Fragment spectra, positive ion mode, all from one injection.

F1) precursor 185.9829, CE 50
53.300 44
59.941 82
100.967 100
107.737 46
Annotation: Likely inorganic or metal-containing ion. This scan alone may not settle the call. Confidence 0.78. tR 14.1 min.

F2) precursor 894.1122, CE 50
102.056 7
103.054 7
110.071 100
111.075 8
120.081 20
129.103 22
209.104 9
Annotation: By mass alone: 129.103 C6H13N2O+, 120.081 C8H10N+, 110.071 C5H8N3+, 103.054 C8H7+. Formula: undetermined. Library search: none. The spectrum may be mixed. tR 14.1 min.

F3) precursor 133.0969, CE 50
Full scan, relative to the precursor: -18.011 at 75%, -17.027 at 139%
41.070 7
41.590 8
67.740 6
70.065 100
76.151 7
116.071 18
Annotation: Ion C5H13N2O2+, likely [M+H]+ of C5H12N2O2; structure open. Likely class: Carboxylic acids and derivatives. Confidence 0.83. tR 14.1 min.
Ranked candidates for C5H12N2O2 [M+H]+: Ornithine, NCCCC(N)C(=O)O (0.34); none of these (0.66)
Annotated peaks: 116.071 C5H10NO2+; 70.065 C4H8N+

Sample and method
MS platform: Thermo Orbitrap Exploris 240
Run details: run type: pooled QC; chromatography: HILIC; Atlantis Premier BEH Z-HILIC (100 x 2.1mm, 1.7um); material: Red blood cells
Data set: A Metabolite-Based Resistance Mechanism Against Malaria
